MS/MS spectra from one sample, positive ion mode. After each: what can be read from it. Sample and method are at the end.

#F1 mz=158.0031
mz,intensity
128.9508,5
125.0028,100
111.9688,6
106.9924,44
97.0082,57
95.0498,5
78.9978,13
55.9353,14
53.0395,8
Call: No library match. No confident formula. By mass alone: 53.0395 C4H5+. Retention 3.1 min.

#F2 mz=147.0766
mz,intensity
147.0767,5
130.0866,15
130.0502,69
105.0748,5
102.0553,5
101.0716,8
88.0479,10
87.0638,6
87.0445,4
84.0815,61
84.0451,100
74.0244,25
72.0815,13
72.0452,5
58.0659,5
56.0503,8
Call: [M+H]+ of C5H10N2O3, probably Glutamine, NC(=O)CCC(N)C(=O)O. Likely class: Carboxylic acids and derivatives. Confidence 0.87. Retention 1.1 min.
Annotated peaks: m/z 56.0503 C3H6N+; m/z 58.0659 C3H8N+; m/z 72.0452 C3H6NO+; m/z 72.0815 C4H10N+; m/z 74.0244 C2H4NO2+; m/z 84.0451 C4H6NO+; m/z 87.0445 C4H7O2+; m/z 101.0716 C4H9N2O+; m/z 102.0553 C4H8NO2+; m/z 130.0502 C5H8NO3+; m/z 147.0767 precursor
Ranked candidates for C5H10N2O3 [M+H]+: 87% Glutamine, NC(=O)CCC(N)C(=O)O; 13% something else

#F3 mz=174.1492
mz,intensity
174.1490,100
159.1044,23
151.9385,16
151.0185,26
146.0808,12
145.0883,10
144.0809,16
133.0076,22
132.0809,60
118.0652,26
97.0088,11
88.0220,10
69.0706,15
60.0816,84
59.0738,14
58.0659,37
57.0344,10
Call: Composition C9H20NO2+; not identified further. Retention 2.7 min.

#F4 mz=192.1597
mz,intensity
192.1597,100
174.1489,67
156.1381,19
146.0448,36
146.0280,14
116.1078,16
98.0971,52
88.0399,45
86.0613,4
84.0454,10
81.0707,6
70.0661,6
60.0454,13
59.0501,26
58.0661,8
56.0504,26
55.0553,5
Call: [M+H]+ of C9H21NO3, probably Triisopropanolamine, CC(O)CN(CC(C)O)CC(C)O. Confidence 0.77. Retention 1.1 min.
Annotated peaks: m/z 55.0553 C4H7+; m/z 56.0504 C3H6N+; m/z 58.0661 C3H8N+; m/z 59.0501 C3H7O+; m/z 60.0454 C2H6NO+; m/z 70.0661 C4H8N+; m/z 81.0707 C6H9+; m/z 84.0454 C4H6NO+; m/z 86.0613 C4H8NO+; m/z 88.0399 C3H6NO2+; m/z 98.0971 C6H12N+; m/z 116.1078 C6H14NO+; m/z 156.1381 C9H18NO+; m/z 174.1489 C9H20NO2+; m/z 192.1597 precursor
Ranked candidates for C9H21NO3 [M+H]+: 77% Triisopropanolamine, CC(O)CN(CC(C)O)CC(C)O; 23% something else

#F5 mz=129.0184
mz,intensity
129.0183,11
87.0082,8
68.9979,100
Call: Ion formula probably C5H5O4+. This scan alone may not settle the call. Confidence 0.85. Retention 1.3 min.
Annotated peaks: m/z 68.9979 C3HO2+; m/z 87.0082 C3H3O3+; m/z 129.0183 precursor

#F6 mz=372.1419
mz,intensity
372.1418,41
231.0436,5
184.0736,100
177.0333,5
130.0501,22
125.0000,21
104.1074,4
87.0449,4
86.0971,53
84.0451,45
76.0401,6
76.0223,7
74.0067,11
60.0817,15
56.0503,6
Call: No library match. No confident formula. By mass alone: 130.0501 C5H8NO3+, 86.0971 C5H12N+, 84.0451 C4H6NO+, 76.0401 C2H6NO2+, 60.0817 C3H10N+, 56.0503 C3H6N+. Commonly read as 84.0451 (glutamate or glutamine fragment), though other structures fit. Retention 2.0 min.

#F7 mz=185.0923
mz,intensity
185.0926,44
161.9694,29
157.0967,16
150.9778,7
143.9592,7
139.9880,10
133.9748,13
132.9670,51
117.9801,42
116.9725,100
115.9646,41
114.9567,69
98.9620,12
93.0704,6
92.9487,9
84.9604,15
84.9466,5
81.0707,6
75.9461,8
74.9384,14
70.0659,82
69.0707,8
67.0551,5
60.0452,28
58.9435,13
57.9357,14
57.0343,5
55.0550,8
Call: Ion formula probably C8H13N2O3+. Some main peaks are unassigned, so the spectrum may be mixed. Retention 2.0 min.

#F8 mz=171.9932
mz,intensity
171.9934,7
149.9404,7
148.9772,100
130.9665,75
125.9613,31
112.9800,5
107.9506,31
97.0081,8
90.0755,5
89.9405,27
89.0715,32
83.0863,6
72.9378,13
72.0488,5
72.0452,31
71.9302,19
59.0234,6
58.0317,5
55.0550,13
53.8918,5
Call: Likely inorganic or metal-containing ion. Confidence 0.80. Retention 4.4 min.

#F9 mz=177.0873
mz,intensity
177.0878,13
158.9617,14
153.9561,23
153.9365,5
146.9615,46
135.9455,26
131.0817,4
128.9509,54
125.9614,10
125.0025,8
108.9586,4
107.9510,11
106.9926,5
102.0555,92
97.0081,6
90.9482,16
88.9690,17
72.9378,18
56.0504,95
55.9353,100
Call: Composition C6H13N2O4+; not identified further. Some main peaks are unassigned, so the spectrum may be mixed. Retention 3.0 min.

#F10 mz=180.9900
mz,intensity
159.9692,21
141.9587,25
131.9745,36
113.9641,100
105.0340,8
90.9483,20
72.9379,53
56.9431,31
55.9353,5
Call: Likely inorganic or metal-containing ion. Confidence 0.80. Retention 2.8 min.

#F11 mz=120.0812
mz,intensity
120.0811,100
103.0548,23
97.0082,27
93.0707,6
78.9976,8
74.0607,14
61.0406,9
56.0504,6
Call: Composition C8H10N+; not identified further. Retention 4.0 min.

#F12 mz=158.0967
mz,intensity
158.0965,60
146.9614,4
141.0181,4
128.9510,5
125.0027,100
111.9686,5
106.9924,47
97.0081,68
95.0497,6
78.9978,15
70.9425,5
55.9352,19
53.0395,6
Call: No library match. No confident formula. By mass alone: 53.0395 C4H5+. Retention 2.6 min.

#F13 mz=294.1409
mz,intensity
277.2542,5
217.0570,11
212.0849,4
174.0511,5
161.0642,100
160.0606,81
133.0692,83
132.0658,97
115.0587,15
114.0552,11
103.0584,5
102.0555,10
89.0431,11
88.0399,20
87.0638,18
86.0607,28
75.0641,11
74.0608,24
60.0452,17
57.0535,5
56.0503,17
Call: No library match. No confident formula. By mass alone: 132.0658 C5H10NO3+, 114.0552 C5H8NO2+, 88.0399 C3H6NO2+, 86.0607 C4H8NO+, 74.0608 C3H8NO+, 60.0452 C2H6NO+, 56.0503 C3H6N+. Retention 2.4 min.

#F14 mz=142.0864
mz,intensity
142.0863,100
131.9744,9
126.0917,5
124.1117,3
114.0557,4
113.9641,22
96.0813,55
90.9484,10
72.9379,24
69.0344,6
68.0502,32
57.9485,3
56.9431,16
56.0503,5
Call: Ion formula probably C7H12NO2+. This scan alone may not settle the call. Confidence 0.76. Retention 1.2 min.
Annotated peaks: m/z 56.0503 C3H6N+; m/z 68.0502 C4H6N+; m/z 69.0344 C4H5O+; m/z 96.0813 C6H10N+; m/z 114.0557 C5H8NO2+; m/z 142.0863 precursor

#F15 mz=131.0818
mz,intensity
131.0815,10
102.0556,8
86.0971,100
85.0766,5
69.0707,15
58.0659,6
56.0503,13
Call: Likely formula C5H10N2O2 ([M+H]+, ion C5H11N2O2+). Some main peaks are unassigned, so the spectrum may be mixed. Retention 1.5 min.

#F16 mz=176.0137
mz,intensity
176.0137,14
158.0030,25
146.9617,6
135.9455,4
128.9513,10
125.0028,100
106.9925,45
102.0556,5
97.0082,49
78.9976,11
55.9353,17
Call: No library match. No confident formula. Neutral losses: H2O to 158.0030. Retention 3.9 min.

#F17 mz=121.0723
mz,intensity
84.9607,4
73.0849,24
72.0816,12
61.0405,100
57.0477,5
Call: Ion formula probably C2H9N4O2+. Confidence 0.51. Retention 1.0 min.

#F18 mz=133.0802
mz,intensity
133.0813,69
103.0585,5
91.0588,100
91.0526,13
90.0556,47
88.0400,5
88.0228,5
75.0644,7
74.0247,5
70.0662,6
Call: Composition C4H10N3O2+; not identified further. The selected precursor is its M+1 isotope peak. Retention 0.9 min.

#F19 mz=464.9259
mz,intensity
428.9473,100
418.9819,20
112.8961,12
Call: Likely inorganic or metal-containing ion. Confidence 0.65. Retention 0.8 min.

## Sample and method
Source: Mus musculus domesticus
Acquired on: Q Exactive
Sample metadata: material: serum
Title: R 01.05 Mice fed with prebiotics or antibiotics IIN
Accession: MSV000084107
